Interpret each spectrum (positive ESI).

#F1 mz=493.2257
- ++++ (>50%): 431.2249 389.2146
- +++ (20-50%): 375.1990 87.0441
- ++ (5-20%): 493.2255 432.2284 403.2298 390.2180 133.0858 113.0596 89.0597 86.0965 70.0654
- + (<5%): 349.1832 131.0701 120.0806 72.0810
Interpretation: Tentative formulas, best first: C27H33N4O3S+ 0.24. Fragments with one fitting formula: 113.0596 C6H9O2+, 89.0597 C4H9O2+, 87.0441 C4H7O2+, 86.0965 C5H12N+, 70.0654 C4H8N+. Observed at 2.7 min.

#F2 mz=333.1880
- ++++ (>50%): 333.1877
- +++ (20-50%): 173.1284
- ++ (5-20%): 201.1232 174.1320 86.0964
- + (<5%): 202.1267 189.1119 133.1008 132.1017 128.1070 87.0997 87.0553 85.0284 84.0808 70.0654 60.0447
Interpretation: Fragments with one fitting formula: 173.1284 C8H17N2O2+, 87.0553 C3H7N2O+, 86.0964 C5H12N+, 70.0654 C4H8N+, 60.0447 C2H6NO+. Observed at 2.7 min.

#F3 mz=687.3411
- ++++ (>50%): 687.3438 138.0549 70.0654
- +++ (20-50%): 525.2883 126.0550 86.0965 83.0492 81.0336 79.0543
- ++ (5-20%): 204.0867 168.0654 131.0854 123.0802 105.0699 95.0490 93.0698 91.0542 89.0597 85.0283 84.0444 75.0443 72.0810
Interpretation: Mass differences fit C6H10O5 to 525.2883. Fragments with one fitting formula: 138.0549 C7H8NO2+, 86.0965 C5H12N+, 83.0492 C5H7O+, 81.0336 C5H5O+, 70.0654 C4H8N+. Observed at 2.7 min.

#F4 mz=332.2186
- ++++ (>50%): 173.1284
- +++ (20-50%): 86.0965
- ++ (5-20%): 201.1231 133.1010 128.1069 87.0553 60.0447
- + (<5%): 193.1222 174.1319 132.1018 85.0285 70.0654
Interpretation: Tentatively Ser-Ile-Leu, CCC(C)C(NC(=O)C(N)CO)C(=O)NC(CC(C)C)C(=O)O or a related isomer (C15H29N3O5, [M+H]+). Observed at 2.7 min.
Chance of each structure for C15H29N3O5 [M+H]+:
  Ser-Ile-Ile, CCC(C)C(NC(=O)C(NC(=O)C(N)CO)C(C)CC)C(=O)O 0.16
  Ser-Ile-Leu, CCC(C)C(NC(=O)C(N)CO)C(=O)NC(CC(C)C)C(=O)O 0.10
  Ser-Leu-Leu, CC(C)CC(NC(=O)C(CC(C)C)NC(=O)C(N)CO)C(=O)O 0.04
  Ser-Leu-Ile, CCC(C)C(NC(=O)C(CC(C)C)NC(=O)C(N)CO)C(=O)O 0.04
  none of these 0.66

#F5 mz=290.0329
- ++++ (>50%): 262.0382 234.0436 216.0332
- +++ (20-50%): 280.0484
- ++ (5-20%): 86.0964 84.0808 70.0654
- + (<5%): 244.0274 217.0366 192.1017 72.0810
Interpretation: Reads as calcium adduct ion (CaC12H12NO5+). Observed at 2.7 min.

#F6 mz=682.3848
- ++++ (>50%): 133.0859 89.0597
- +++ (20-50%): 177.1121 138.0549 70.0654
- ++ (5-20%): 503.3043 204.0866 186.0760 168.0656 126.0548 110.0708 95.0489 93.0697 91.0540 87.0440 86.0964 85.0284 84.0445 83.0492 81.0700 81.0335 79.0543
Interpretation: Composition C28H60NO17+; not identified further. A better scan would help confirm this. Observed at 2.7 min.

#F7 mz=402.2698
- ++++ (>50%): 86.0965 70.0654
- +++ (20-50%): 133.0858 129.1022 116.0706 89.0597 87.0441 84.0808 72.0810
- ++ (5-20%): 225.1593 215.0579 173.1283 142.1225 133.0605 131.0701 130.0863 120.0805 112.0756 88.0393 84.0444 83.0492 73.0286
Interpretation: Tentative composition C17H40NO9+. A better scan would help confirm this. Observed at 2.7 min.

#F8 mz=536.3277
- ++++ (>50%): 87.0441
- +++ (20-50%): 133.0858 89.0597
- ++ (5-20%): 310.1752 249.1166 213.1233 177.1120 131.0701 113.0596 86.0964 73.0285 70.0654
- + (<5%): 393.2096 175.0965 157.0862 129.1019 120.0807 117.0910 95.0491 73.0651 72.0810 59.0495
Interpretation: C22H50NO13+; most likely C22H46O13 as [M+NH4]+. No structure assigned. Observed at 2.7 min.

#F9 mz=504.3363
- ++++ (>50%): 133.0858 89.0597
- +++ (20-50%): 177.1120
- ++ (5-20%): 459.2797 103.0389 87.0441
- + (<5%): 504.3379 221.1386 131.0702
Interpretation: [M+NH4]+ of C22H46O11; best candidate, uncertain: CCOCCOCCOCCOCCOCCOCCOCCOCCOCCOCCO. Observed at 2.7 min.
Chance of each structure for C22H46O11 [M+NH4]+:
  CCOCCOCCOCCOCCOCCOCCOCCOCCOCCOCCO 0.64
  OCCOCCOCCOCCOCCCCOCCOCCOCCOCCOCCO 0.03
  none of these 0.33

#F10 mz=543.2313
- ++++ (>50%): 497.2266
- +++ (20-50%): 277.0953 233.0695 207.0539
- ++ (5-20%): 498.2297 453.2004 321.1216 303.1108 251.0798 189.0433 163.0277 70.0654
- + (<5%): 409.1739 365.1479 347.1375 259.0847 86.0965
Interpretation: Tentative composition C26H36N2NaO9+. This ion alone may not settle the call. Observed at 2.8 min.

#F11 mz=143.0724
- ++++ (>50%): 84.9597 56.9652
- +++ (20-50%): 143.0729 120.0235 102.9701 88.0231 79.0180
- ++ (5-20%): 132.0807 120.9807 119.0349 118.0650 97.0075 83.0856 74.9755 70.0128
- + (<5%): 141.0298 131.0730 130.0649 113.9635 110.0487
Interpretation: Not annotated. Observed at 2.8 min.

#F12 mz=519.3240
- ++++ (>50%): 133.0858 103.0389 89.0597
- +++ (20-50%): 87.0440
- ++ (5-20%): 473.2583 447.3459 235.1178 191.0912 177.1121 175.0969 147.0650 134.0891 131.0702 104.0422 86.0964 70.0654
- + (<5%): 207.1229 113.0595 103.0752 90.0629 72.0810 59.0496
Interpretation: Fragments with one fitting formula: 131.0702 C6H11O3+, 103.0389 C4H7O3+, 89.0597 C4H9O2+, 87.0440 C4H7O2+, 70.0654 C4H8N+. Observed at 2.8 min.

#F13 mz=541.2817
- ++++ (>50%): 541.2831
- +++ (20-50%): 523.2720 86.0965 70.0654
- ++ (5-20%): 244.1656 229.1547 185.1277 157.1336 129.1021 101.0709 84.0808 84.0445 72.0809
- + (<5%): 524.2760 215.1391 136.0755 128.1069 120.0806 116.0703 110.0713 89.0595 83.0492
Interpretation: Tentative formulas, best first: C20H41N6O11+ 0.20. Mass differences fit H2O to 523.2720. Fragments with one fitting formula: 157.1336 C8H17N2O+, 101.0709 C4H9N2O+, 86.0965 C5H12N+, 72.0809 C4H10N+, 70.0654 C4H8N+. Observed at 2.8 min.

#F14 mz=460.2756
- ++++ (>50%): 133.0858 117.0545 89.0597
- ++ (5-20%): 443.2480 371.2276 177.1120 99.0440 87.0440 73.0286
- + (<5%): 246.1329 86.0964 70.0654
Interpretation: Assigned ions: 371.2276 C16H35O9+, 177.1120 C8H17O4+, 117.0545 C5H9O3+, 89.0597 C4H9O2+, 87.0440 C4H7O2+, 73.0286 C3H5O2+. [M+NH4]+ of C19H38O11; best candidate, uncertain: O=C(O)CCOCCOCCOCCOCCOCCOCCOCCOCCO. Observed at 2.8 min.
Chance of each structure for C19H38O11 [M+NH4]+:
  O=C(O)CCOCCOCCOCCOCCOCCOCCOCCOCCO 0.53
  none of these 0.47

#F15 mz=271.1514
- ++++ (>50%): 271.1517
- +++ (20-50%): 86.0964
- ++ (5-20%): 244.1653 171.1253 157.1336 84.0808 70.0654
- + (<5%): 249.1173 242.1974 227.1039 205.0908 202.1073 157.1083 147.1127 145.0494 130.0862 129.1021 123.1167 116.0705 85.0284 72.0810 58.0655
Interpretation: Fragments with one fitting formula: 129.1021 C6H13N2O+, 86.0964 C5H12N+, 84.0808 C5H10N+, 70.0654 C4H8N+, 58.0655 C3H8N+. Observed at 2.8 min.

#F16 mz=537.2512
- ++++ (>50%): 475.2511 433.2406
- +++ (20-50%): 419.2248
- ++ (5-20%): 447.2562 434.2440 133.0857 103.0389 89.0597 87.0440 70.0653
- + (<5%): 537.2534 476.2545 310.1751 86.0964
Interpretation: C22H42NaO13+; most likely C22H42O13 as [M+Na]+. No structure assigned. This ion alone may not settle the call. Observed at 2.8 min.

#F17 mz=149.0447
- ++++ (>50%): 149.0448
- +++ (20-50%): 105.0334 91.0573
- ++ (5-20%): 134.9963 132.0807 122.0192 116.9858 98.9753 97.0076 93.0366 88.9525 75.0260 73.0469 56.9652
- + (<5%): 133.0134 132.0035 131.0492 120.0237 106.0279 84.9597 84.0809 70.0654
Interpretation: Fragments with one fitting formula: 70.0654 C4H8N+. Observed at 2.8 min.

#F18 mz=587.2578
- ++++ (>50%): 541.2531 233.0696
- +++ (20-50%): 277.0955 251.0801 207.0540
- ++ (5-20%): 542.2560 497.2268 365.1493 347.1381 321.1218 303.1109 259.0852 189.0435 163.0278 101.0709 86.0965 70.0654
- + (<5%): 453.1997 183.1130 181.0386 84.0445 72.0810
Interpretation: Mass differences fit CH2O2 to 541.2531. Fragments with one fitting formula: 101.0709 C4H9N2O+, 86.0965 C5H12N+, 70.0654 C4H8N+. Observed at 2.9 min.

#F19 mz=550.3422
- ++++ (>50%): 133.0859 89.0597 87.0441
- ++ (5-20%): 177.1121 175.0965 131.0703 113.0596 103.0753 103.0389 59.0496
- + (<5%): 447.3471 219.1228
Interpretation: C23H52NO13+; most likely C23H48O13 as [M+NH4]+. No structure assigned. Observed at 2.9 min.

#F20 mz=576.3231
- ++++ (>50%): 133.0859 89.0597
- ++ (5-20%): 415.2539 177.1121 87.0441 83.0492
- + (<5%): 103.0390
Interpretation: C24H50NO14+; most likely C24H46O14 as [M+NH4]+. No structure assigned. A better scan would help confirm this. Observed at 2.9 min.
Chance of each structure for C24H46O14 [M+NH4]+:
  O=C(O)CCC(=O)OCCOCCOCCOCCOCCOCCOCCOCCOCCOCCO (in silico) 0.12
  none of these 0.88

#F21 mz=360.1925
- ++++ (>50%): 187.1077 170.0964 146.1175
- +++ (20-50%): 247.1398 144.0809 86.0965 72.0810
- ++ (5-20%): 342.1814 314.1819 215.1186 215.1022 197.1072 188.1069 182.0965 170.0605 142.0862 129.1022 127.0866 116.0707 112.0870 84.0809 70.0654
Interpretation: Tentative composition C19H26N3O4+. A better scan would help confirm this. Observed at 2.9 min.
Chance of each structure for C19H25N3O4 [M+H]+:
  Phe-Pro-Pro, NC(Cc1ccccc1)C(=O)N1CCCC1C(=O)N1CCCC1C(=O)O 0.31
  Pro-Phe-Pro, O=C(NC(Cc1ccccc1)C(=O)N1CCCC1C(=O)O)C1CCCN1 0.05
  none of these 0.64

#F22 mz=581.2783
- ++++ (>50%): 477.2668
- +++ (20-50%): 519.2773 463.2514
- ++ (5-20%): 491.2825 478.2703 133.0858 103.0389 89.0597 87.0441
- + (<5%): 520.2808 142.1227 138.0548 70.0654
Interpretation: Tentative formulas, best first: C31H41N4O5S+ 0.18. Fragments with one fitting formula: 103.0389 C4H7O3+, 89.0597 C4H9O2+, 87.0441 C4H7O2+. Observed at 2.9 min.

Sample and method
Organism or sample type: Homo sapiens
MS platform: Q Exactive
Study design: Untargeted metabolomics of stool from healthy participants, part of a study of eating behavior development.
Sample: clinical group: healthy; material: stool; extract: ethanol-water (9:1); method: C18 RP-UHPLC, Q Exactive, positive mode
Title: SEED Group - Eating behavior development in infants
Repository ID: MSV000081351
